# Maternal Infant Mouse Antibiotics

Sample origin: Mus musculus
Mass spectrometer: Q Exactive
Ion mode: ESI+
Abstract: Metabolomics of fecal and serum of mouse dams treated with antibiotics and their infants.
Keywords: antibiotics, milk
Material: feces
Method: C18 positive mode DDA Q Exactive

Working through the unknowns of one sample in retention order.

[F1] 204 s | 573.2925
312.1639 10 / 311.1605 58 [C15H23N2O5+] / 294.1531 12 / 293.1499 70 [C15H21N2O4+] / 284.1691 9 / 283.1655 61 [C14H23N2O4+] / 266.1585 11 / 265.1550 81 [C14H21N2O3+] / 264.1429 10 / 263.1393 69 [C14H19N2O3+] / 239.1390 6 [C12H19N2O3+] / 197.0922 46 [C9H13N2O3+] / 180.0656 16 [C9H10NO3+] / 170.0813 65 [C8H12NO3+] / 152.1072 49 [C9H14NO+] / 152.0708 73 [C8H10NO2+] / 126.0551 21 [C6H8NO2+] / 121.0843 6 / 120.0809 58 [C8H10N+] / 116.0707 87 [C5H10NO2+] / 86.0966 100 [C5H12N+] / 70.0655 8 [C4H8N+]
Annotation: Ion formula probably C29H41N4O8+. This ion alone may not settle the call. (p = 0.72)

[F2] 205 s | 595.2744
464.2838 90 / 339.2686 25 [C24H35O+] / 305.1479 17 [C14H22N2NaO4+] / 302.1109 44 [C13H17N3NaO4+] / 301.1074 35 [C17H17O5+] / 215.1796 18 [C16H23+] / 208.0631 28 [C13H8N2O+•] / 207.0657 47 [C11H11O4+] / 201.1641 30 [C15H21+] / 177.0549 49 [C10H9O3+] / 175.1483 20 [C13H19+] / 175.0393 21 [C10H7O3+] / 161.1328 17 [C12H17+] / 149.1326 22 [C11H17+] / 135.1170 16 [C10H15+] / 133.1011 15 [C10H13+] / 126.0221 100 / 116.0707 21 [C5H10NO2+] / 107.0856 16 [C8H11+] / 91.8922 17 / 86.0966 53 [C5H12N+] / 81.0701 17 [C6H9+]
Annotation: Ion formula probably C29H40N4NaO8+. This scan alone may not settle the call. (p = 0.72)

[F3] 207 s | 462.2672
462.2676 18 [precursor] / 338.2561 11 / 337.2528 44 [C24H33O+ (C2H7NO3S lost)] / 319.2422 27 [C24H31+ (C2H9NO4S lost)] / 227.1796 13 [C17H23+] / 227.1433 24 [C16H19O+] / 213.1639 16 [C16H21+] / 209.1326 30 [C16H17+] / 208.0640 23 [C7H14NO4S+] / 201.1639 10 [C15H21+] / 199.1482 16 [C15H19+] / 185.1325 10 [C14H17+] / 159.1170 17 [C12H15+] / 157.1013 9 [C12H13+] / 147.1170 9 [C11H15+] / 145.1013 10 [C11H13+] / 133.1013 10 [C10H13+] / 126.0221 100 [C2H8NO3S+] / 119.0857 10 [C9H11+] / 107.0856 13 [C8H11+] / 95.0856 11 [C7H11+] / 81.0701 12 [C6H9+]
Annotation: Ion formula probably C26H40NO4S+. (p = 0.64)

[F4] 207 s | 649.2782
385.1285 7 [C21H21O7+] / 368.1213 15 / 367.1179 75 [C21H19O6+] / 355.1179 14 [C20H19O6+] / 336.0951 14 / 335.0916 61 [C20H15O5+] / 320.0682 12 [C19H12O5+•] / 307.0967 6 [C19H15O4+] / 304.0697 7 / 303.0654 27 [C19H11O4+] / 265.1550 7 [C14H21N2O3+] / 231.0654 19 [C13H11O4+] / 214.0580 7 / 213.0547 45 [C13H9O3+] / 202.0580 13 / 201.0547 100 [C12H9O3+] / 191.0703 5 [C11H11O3+] / 178.0580 5 / 177.0547 49 [C10H9O3+] / 167.0704 41 [C9H11O3+] / 155.0704 9 [C8H11O3+] / 145.0286 13 [C9H5O2+]
Annotation: C35H41N2O10+; most likely C35H40N2O10 as [M+H]+. No structure assigned. (p = 0.85).
Chance of each structure for C35H40N2O10 [M+H]+: COc1cc(C=CC(=O)NCCCCNC(=O)C=Cc2cc(OC)c3c(c2)C(CO)C(c2cc(OC)c(O)c(OC)c2)O3)ccc1O (in silico), p=0.10; other, p=0.90

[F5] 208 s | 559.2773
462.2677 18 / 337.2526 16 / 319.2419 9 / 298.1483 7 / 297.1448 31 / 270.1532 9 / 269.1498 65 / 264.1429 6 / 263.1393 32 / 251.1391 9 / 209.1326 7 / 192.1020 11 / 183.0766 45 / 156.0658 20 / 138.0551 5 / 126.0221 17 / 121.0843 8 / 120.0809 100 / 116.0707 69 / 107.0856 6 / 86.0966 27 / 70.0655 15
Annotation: Fragments with one fitting formula: 156.0658 C7H10NO3+, 138.0551 C7H8NO2+, 120.0809 C8H10N+, 116.0707 C5H10NO2+, 107.0856 C8H11+, 86.0966 C5H12N+, 70.0655 C4H8N+.

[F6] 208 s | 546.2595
383.2158 5 / 382.2128 29 [C22H28N3O3+ (C9H8O3 lost)] / 364.2022 14 [C22H26N3O2+ (C9H10O4 lost)] / 222.1601 4 [C12H20N3O+] / 219.1494 16 [C13H19N2O+] / 204.1021 22 [C12H14NO2+] / 197.0809 21 [C10H13O4+] / 148.0474 8 / 147.0442 100 [C9H7O2+] / 134.0965 12 [C9H12N+] / 119.0492 5 [C8H7O+]
Annotation: C31H36N3O6+; most likely C31H35N3O6 as [M+H]+. No structure assigned. (p = 0.71)

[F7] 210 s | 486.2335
293.1751 12 [C17H25O4+ (C6H11NO6 lost)] / 276.1679 13 / 275.1645 90 [C17H23O3+] / 257.1540 36 [C17H21O2+] / 247.1697 12 [C16H23O2+] / 231.1383 13 [C15H19O2+] / 177.0912 100 [C11H13O2+] / 163.0755 17 [C10H11O2+] / 161.0596 13 [C10H9O2+] / 145.1014 14 [C11H13+] / 141.0183 29 [C6H5O4+] / 137.0598 25 [C8H9O2+] / 121.1013 16 [C9H13+] / 119.0858 13 [C9H11+] / 111.0806 52 [C7H11O+] / 109.1014 16 [C8H13+] / 107.0858 17 [C8H11+] / 95.0856 21 [C7H11+] / 95.0492 14 [C6H7O+] / 93.0701 22 [C7H9+] / 85.0285 12 [C4H5O2+] / 81.0701 19 [C6H9+]
Annotation: Ion formula probably C23H36NO10+. (p = 0.70)

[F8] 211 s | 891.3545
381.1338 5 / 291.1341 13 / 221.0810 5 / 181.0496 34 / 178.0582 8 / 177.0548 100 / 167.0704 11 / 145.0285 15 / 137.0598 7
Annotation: Fragments with one fitting formula: 167.0704 C9H11O3+, 137.0598 C8H9O2+.

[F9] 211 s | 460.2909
327.2362 13 / 309.2257 17 / 308.2226 6 [C18H30NO3+ (C5H12O5 lost)] / 277.2166 6 [C18H29O2+ (C5H13NO6 lost)] / 263.2201 8 / 228.0480 9 / 177.1275 7 [C12H17O+] / 149.1327 7 [C11H17+] / 148.0606 100 [C5H10NO4+] / 135.1169 11 [C10H15+] / 133.1055 16 / 132.1021 43 [C6H14NO2+] / 130.0501 94 [C5H8NO3+] / 120.0809 13 [C8H10N+] / 116.0707 9 [C5H10NO2+] / 107.0856 6 [C8H11+] / 102.0551 17 [C4H8NO2+] / 93.0700 9 [C7H9+] / 87.0999 14 / 86.0966 56 [C5H12N+] / 84.0446 37 [C4H6NO+] / 81.0701 6 [C6H9+]
Annotation: Ion formula probably C23H42NO8+. (p = 0.51)

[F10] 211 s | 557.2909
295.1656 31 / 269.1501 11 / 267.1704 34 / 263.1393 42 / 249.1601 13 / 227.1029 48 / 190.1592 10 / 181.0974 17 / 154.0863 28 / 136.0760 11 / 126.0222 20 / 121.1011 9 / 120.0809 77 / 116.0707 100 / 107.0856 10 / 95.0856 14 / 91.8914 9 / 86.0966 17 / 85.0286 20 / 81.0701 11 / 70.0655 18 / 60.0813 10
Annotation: Fragments with one fitting formula: 154.0863 C8H12NO2+, 136.0760 C8H10NO+, 121.1011 C9H13+, 120.0809 C8H10N+, 116.0707 C5H10NO2+, 107.0856 C8H11+, 95.0856 C7H11+, 86.0966 C5H12N+, 85.0286 C4H5O2+, 81.0701 C6H9+, 70.0655 C4H8N+, 60.0813 C3H10N+.

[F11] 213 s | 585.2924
324.1640 8 / 323.1605 53 [C16H23N2O5+] / 296.1690 11 / 295.1655 75 [C15H23N2O4+] / 267.1702 4 [C14H23N2O3+] / 263.1393 24 [C14H19N2O3+] / 210.0762 11 [C10H12NO4+] / 184.0968 5 [C9H14NO3+] / 182.0813 36 [C9H12NO3+] / 154.0864 12 [C8H12NO2+] / 121.0841 6 / 120.0809 81 [C8H10N+] / 117.0740 6 / 116.0707 100 [C5H10NO2+] / 86.0966 14 [C5H12N+] / 70.0655 22 [C4H8N+]
Annotation: C30H41N4O8+; most likely C30H40N4O8 as [M+H]+. No structure assigned. Class: Carboxylic acids and derivatives. (p = 0.86)

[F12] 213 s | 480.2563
480.2572 11 [precursor] / 367.1729 5 [C17H28NaO7+ (C6H11NO lost)] / 269.1898 10 / 191.1065 6 [C12H15O2+] / 184.0735 23 [C10H11NNaO+] / 177.0547 25 [C10H9O3+] / 163.0755 6 [C10H11O2+] / 161.1326 5 [C12H17+] / 151.0755 5 [C9H11O2+] / 149.1327 5 [C11H17+] / 145.0284 9 [C9H5O2+] / 133.1011 6 [C10H13+] / 126.0221 18 / 109.1014 7 [C8H13+] / 107.0857 6 [C8H11+] / 105.1105 6 / 104.1071 100 [C5H14NO+] / 95.0856 7 [C7H11+] / 86.0966 8 [C5H12N+] / 85.0286 20 [C4H5O2+] / 81.0702 8 [C6H9+] / 60.0813 6 [C3H10N+]
Annotation: C23H39NNaO8+; most likely C23H39NO8 as [M+Na]+. No structure assigned. Class: Carboxylic acids and derivatives. This ion alone may not settle the call. (p = 0.77)

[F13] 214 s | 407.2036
407.2041 8 [precursor] / 359.1999 17 [C17H31N2O4S+ (CH4S lost)] / 335.2375 7 [C16H35N2O3S+ (C2OS lost)] / 302.1613 14 [C15H28NOS2+ (C3H7NO3 lost)] / 291.1960 7 [C18H27O3+ (H8N2OS2 lost)] / 254.1576 31 [C14H24NOS+ (C4H11NO3S lost)] / 219.0875 80 [C10H19OS2+ (C8H16N2O3 lost)] / 189.1236 20 [C8H17N2O3+] / 171.0840 46 [C9H15OS+] / 145.1014 7 [C11H13+] / 133.1014 8 [C10H13+] / 130.0863 8 [C6H12NO2+] / 129.1024 24 [C6H13N2O+] / 124.0840 12 / 123.0806 100 [C8H11O+] / 119.0858 7 [C9H11+] / 109.1013 11 [C8H13+] / 105.0701 8 [C8H9+] / 95.0856 29 [C7H11+] / 85.0286 8 [C4H5O2+] / 84.0810 68 [C5H10N+] / 81.0700 14 [C6H9+]
Annotation: C18H35N2O4S2+; most likely C18H34N2O4S2 as [M+H]+. No structure assigned. Class: Carboxylic acids and derivatives. (p = 0.89).
Chance of each structure for C18H34N2O4S2 [M+H]+: CSCCC(CCCCC(=O)NCCCCC(NC(C)=O)C(=O)O)SC (in silico), p=0.12; other, p=0.88

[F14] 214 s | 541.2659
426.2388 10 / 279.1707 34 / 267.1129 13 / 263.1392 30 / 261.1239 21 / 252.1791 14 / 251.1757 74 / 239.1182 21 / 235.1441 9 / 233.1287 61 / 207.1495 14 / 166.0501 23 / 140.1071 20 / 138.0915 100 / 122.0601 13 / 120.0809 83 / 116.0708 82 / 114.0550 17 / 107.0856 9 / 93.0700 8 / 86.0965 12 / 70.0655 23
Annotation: Fragments with one fitting formula: 140.1071 C8H14NO+, 138.0915 C8H12NO+, 122.0601 C7H8NO+, 120.0809 C8H10N+, 116.0708 C5H10NO2+, 114.0550 C5H8NO2+, 107.0856 C8H11+, 93.0700 C7H9+, 86.0965 C5H12N+, 70.0655 C4H8N+. Tentative formulas, best first: C28H37N4O7+ (100% of fragment height).

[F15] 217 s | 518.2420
439.2886 11 / 438.2857 44 [C24H40NO6+ (SO3 lost)] / 277.1803 26 [C17H25O3+] / 163.0754 6 [C10H11O2+] / 144.1021 6 [C7H14NO2+] / 135.1169 5 [C10H15+] / 126.0220 6 [C2H8NO3S+] / 123.1169 7 [C9H15+] / 123.0441 27 [C7H7O2+] / 121.1013 6 [C9H13+] / 116.0707 37 [C5H10NO2+] / 109.1013 7 [C8H13+] / 109.0650 10 [C7H9O+] / 107.0856 7 [C8H11+] / 95.0855 8 [C7H11+] / 93.0700 5 [C7H9+] / 86.0966 100 [C5H12N+] / 85.0286 59 [C4H5O2+] / 81.0701 9 [C6H9+] / 70.0655 8 [C4H8N+] / 69.0702 8 [C5H9+] / 60.0813 13 [C3H10N+]
Annotation: C24H40NO9S+; most likely C24H39NO9S as [M+H]+. No structure assigned. (p = 0.79)

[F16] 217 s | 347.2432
311.2217 9 [C18H31O4+ (2 H2O lost)] / 294.2148 20 / 293.2114 100 [C18H29O3+ (3 H2O lost)] / 276.2042 13 / 275.2008 76 [C18H27O2+ (H8O4 lost)] / 265.2166 9 [C17H29O2+ (CH6O4 lost)] / 257.1902 12 [C18H25O+ (H10O5 lost)] / 167.1068 10 [C10H15O2+ (C8H20O4 lost)] / 159.1170 9 [C12H15+ (C6H20O6 lost)] / 153.0912 12 [C9H13O2+ (C9H22O4 lost)] / 147.1170 11 [C11H15+] / 145.1014 9 [C11H13+] / 133.1013 13 [C10H13+] / 121.1013 17 [C9H13+] / 119.0857 10 [C9H11+] / 109.1013 17 [C8H13+] / 107.0856 11 [C8H11+] / 95.0856 20 [C7H11+] / 93.0700 13 [C7H9+] / 83.0857 9 [C6H11+] / 81.0701 22 [C6H9+] / 67.0546 11 [C5H7+]
Annotation: C18H35O6+; most likely C18H34O6 as [M+H]+. No structure assigned. Class: Fatty Acyls. (p = 1.00).
Chance of each structure for C18H34O6 [M+H]+: Phloionic acid, O=C(O)CCCCCCCC(O)C(O)CCCCCCCC(=O)O, p=0.30; other, p=0.70

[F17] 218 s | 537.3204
412.3061 23 [C23H42NO5+ (C2H7NO3S lost)] / 232.1165 19 / 231.1130 76 [C13H15N2O2+] / 177.0549 19 [C10H9O3+] / 159.1170 17 [C12H15+] / 147.1168 17 [C11H15+] / 144.1020 24 [C7H14NO2+] / 135.1170 17 [C10H15+] / 133.1013 19 [C10H13+] / 126.0221 82 [C2H8NO3S+] / 121.1013 23 [C9H13+] / 116.0706 18 [C5H10NO2+] / 111.0806 18 [C7H11O+] / 109.1014 25 [C8H13+] / 109.0648 33 [C7H9O+] / 107.0856 22 [C8H11+] / 95.0856 43 [C7H11+] / 93.0699 20 [C7H9+] / 85.0286 100 [C4H5O2+] / 81.0701 36 [C6H9+] / 69.0702 18 [C5H9+] / 60.0813 28 [C3H10N+]
Annotation: C25H49N2O8S+; most likely C25H48N2O8S as [M+H]+. No structure assigned. Class: Fatty Acyls. This scan alone may not settle the call. (p = 0.92).
Chance of each structure for C25H48N2O8S [M+H]+: C[N+](C)(C)CC(CC(=O)[O-])OC(=O)CCCCCCCCCCCCCCC(=O)NCCS(=O)(=O)O (in silico), p=0.19; other, p=0.81

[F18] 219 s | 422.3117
277.2165 100 [C18H29O2+ (C3H15NO5 lost)] / 215.1644 31 [C12H23O3+] / 195.1381 59 [C12H19O2+] / 189.1123 58 [C9H17O4+] / 179.1432 34 [C12H19O+] / 177.1275 44 [C12H17O+] / 173.1174 51 [C9H17O3+] / 159.1170 39 [C12H15+] / 155.1068 38 [C9H15O2+] / 151.1119 36 [C10H15O+] / 149.1327 32 [C11H17+] / 135.1169 32 [C10H15+] / 125.0963 55 [C8H13O+] / 123.1170 58 [C9H15+] / 109.1013 33 [C8H13+] / 99.0806 43 [C6H11O+] / 97.1013 46 [C7H13+] / 95.0856 31 [C7H11+] / 93.0700 32 [C7H9+] / 81.0701 98 [C6H9+] / 71.0859 41 [C5H11+] / 67.0546 56 [C5H7+]
Annotation: Likely the lipid MG 18:1;O3 (C21H40O7, [M+NH4]+). (p = 0.84)

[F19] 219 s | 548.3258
476.2831 20 [C27H42NO4S+ (H8O4 lost)] / 468.3687 18 [C27H50NO5+ (SO3 lost)] / 415.3213 34 / 398.3152 21 / 397.3109 71 / 379.3002 26 / 227.1795 16 [C17H23+] / 222.0798 15 [C8H16NO4S+] / 159.1169 23 [C12H15+] / 157.1013 16 [C12H13+] / 145.1013 27 [C11H13+] / 135.1170 18 [C10H15+] / 133.1013 17 [C10H13+] / 126.0221 100 [C2H8NO3S+] / 121.1013 22 [C9H13+] / 109.1013 71 [C8H13+] / 107.0856 21 [C8H11+] / 95.0856 34 [C7H11+] / 93.0700 18 [C7H9+] / 86.0965 18 [C5H12N+] / 85.0286 21 [C4H5O2+] / 81.0702 25 [C6H9+]
Annotation: C27H50NO8S+; most likely C27H49NO8S as [M+H]+. No structure assigned. (p = 0.76)

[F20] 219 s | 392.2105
357.1733 33 [C18H29O5S+ (H2O + NH3 lost)] / 277.2166 62 / 275.2008 100 / 159.1170 32 [C12H15+] / 149.0235 29 [C8H5O3+] / 147.1170 44 [C11H15+] / 145.1013 42 [C11H13+] / 135.1170 49 [C10H15+] / 133.1013 76 [C10H13+] / 131.0857 35 [C10H11+] / 121.1013 65 [C9H13+] / 119.0857 64 [C9H11+] / 109.1013 55 [C8H13+] / 107.0856 73 [C8H11+] / 105.0700 59 [C8H9+] / 99.0806 30 [C6H11O+] / 95.0856 64 [C7H11+] / 93.0700 75 [C7H9+] / 91.0543 43 [C7H7+] / 81.0701 89 [C6H9+] / 79.0545 49 [C6H7+] / 67.0546 55 [C5H7+]
Annotation: C18H34NO6S+; most likely C18H30O6S as [M+NH4]+. No structure assigned. (p = 0.72)

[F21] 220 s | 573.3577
504.3146 19 / 379.2994 14 / 255.2108 15 [C19H27+] / 253.1953 18 [C19H25+] / 248.0950 17 [C10H18NO4S+] / 199.1483 13 [C15H19+] / 159.1167 16 [C12H15+] / 145.1014 21 [C11H13+] / 135.1171 16 [C10H15+] / 133.1013 17 [C10H13+] / 131.0858 18 [C10H11+] / 126.0221 100 [C2H8NO3S+] / 121.1013 16 [C9H13+] / 120.0810 29 [C8H10N+] / 116.0707 25 [C5H10NO2+] / 109.1013 13 [C8H13+] / 107.0856 15 [C8H11+] / 105.0700 13 [C8H9+] / 97.1013 15 [C7H13+] / 95.0856 27 [C7H11+] / 93.0699 16 [C7H9+] / 81.0701 25 [C6H9+]
Annotation: Ion formula probably C29H53N2O7S+. (p = 0.50)

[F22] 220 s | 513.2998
295.2269 22 [C18H31O3+] / 277.2164 9 [C18H29O2+] / 251.1392 16 [C13H19N2O3+] / 233.1287 16 [C13H17N2O2+] / 205.1338 13 [C12H17N2O+] / 177.0548 23 [C10H9O3+] / 165.0913 100 [C10H13O2+] / 144.1021 21 [C7H14NO2+] / 135.1171 10 [C10H15+] / 133.1013 15 [C10H13+] / 130.0866 19 [C6H12NO2+] / 128.0708 15 [C6H10NO2+] / 126.0223 20 [C2H8NO3S+] / 121.1014 9 [C9H13+] / 119.0856 11 [C9H11+] / 116.0708 9 [C5H10NO2+] / 109.1015 10 [C8H13+] / 107.0858 9 [C8H11+] / 95.0857 13 [C7H11+] / 85.0286 64 [C4H5O2+] / 81.0701 11 [C6H9+] / 60.0813 13 [C3H10N+]
Annotation: Ion formula probably C26H45N2O6S+. This scan alone may not settle the call. (p = 0.73)
